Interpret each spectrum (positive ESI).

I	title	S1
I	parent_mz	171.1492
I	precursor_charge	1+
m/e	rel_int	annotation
55.055	0.14	C4H7+
72.045	0.95	C3H6NO+
83.086	0.27	C6H11+
89.071	1.00	C3H9N2O+
148.977	0.08
156.094	0.04
171.149	0.86	C9H19N2O+ precursor
Assignment: Ion C9H19N2O+, likely [M+H]+ of C9H18N2O; structure open. (p = 0.90). Retention time: 3.1 min.
Candidates for C9H18N2O [M+H]+, with the chance of each: 3-Cyclohexyl-1,1-dimethylurea, CN(C)C(=O)NC1CCCCC1 (24%); other (76%)

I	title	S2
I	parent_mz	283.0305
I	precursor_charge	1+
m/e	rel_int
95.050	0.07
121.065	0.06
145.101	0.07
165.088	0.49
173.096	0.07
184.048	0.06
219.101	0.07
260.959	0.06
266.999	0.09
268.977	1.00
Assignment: Reads as inorganic or metal-containing ion. This scan alone may not settle the call. (p = 0.78). Retention time: 3.2 min.

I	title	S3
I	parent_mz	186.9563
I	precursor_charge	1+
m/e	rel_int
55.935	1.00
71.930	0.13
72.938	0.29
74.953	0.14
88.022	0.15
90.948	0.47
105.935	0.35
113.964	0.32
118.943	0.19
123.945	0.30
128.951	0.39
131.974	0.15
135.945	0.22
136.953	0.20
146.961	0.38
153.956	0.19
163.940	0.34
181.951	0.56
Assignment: Reads as inorganic or metal-containing ion. (p = 0.80). Retention time: 3.2 min.

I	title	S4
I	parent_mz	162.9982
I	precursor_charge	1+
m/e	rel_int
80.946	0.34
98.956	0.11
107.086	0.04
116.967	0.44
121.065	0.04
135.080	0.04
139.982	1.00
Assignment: Reads as inorganic or metal-containing ion. (p = 0.80). Retention time: 3.2 min.

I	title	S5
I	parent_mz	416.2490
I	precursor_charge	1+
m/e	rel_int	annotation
55.018	0.06	C3H3O+
73.029	0.13	C3H5O2+
74.097	0.10
87.045	0.04	C4H7O2+
89.060	0.14	C4H9O2+
99.044	1.00	C5H7O2+
117.055	0.12	C5H9O3+
133.086	0.03
161.080	0.03
217.992	0.09
273.123	0.10
303.328	0.03
Assignment: Ion C17H38NO10+, likely [M+NH4]+ of C17H34O10; structure open. (p = 0.88). Retention time: 3.2 min.
Candidates for C17H34O10 [M+NH4]+, with the chance of each: O=C(O)CCOCCOCCOCCOCCOCCOCCOCCO (26%); O=C(CCOCCOCCOCCOCCOCCOCCO)OCCO (in silico) (5%); O=C(CCOCCOCCOCCOCCO)OCCOCCOCCO (in silico) (3%); other (66%)

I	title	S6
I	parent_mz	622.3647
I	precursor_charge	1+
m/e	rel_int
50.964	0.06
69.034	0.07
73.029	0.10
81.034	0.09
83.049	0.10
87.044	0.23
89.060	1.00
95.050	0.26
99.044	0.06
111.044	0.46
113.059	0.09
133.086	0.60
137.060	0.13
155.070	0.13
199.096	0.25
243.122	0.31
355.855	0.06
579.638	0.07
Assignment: Fragments with one fitting formula: 155.070 C8H11O3+, 137.060 C8H9O2+, 133.086 C6H13O3+, 111.044 C6H7O2+, 99.044 C5H7O2+, 95.050 C6H7O+, 89.060 C4H9O2+, 87.044 C4H7O2+, 83.049 C5H7O+, 81.034 C5H5O+, 73.029 C3H5O2+, 69.034 C4H5O+. Possible markers: 133.086 (polyethylene glycol unit), 89.060 (polyethylene glycol unit). Retention time: 3.2 min.

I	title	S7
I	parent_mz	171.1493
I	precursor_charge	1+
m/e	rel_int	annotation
55.055	0.12	C4H7+
72.045	0.90	C3H6NO+
83.086	0.26	C6H11+
89.071	1.00	C3H9N2O+
139.094	0.04
143.086	0.04
148.977	0.06
156.095	0.04
171.149	0.77	C9H19N2O+ precursor
Assignment: Ion C9H19N2O+, likely [M+H]+ of C9H18N2O; structure open. (p = 0.90). Retention time: 3.2 min.
Candidates for C9H18N2O [M+H]+, with the chance of each: 3-Cyclohexyl-1,1-dimethylurea, CN(C)C(=O)NC1CCCCC1 (24%); other (76%)

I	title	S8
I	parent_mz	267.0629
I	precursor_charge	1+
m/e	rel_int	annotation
55.019	0.23	C3H3O+
99.935	0.04
102.994	0.08
105.070	0.05	C8H9+
107.085	0.04	C8H11+
119.086	0.04	C9H11+
123.080	0.06	C8H11O+
131.025	0.14
133.065	0.04	C9H9O+
159.021	0.28	C6H8O3P+
165.091	0.07
168.060	0.04
177.031	0.12	C6H10O4P+
207.118	0.04
213.031	0.34	C9H10O4P+
223.091	0.06
231.042	0.24	C9H12O5P+
249.052	1.00	C9H14O6P+
Assignment: [M+H]+ of C9H15O7P; best candidate, uncertain: 3-[bis(2-carboxyethyl)phosphoryl]propanoic acid, O=C(O)CCP(=O)(CCC(=O)O)CCC(=O)O. Likely class: Carboxylic acids and derivatives. (p = 0.54). Retention time: 3.3 min.
Candidates for C9H15O7P [M+H]+, with the chance of each: 3-[bis(2-carboxyethyl)phosphoryl]propanoic acid, O=C(O)CCP(=O)(CCC(=O)O)CCC(=O)O (54%); other (46%)

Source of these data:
Source given for the study: environmental samples
Acquired on: Q Exactive HF
Preparation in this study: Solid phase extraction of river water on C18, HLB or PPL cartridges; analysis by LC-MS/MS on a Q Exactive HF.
Sample metadata: material: river water dissolved organic matter; extract: HLB solid phase extraction
Dataset: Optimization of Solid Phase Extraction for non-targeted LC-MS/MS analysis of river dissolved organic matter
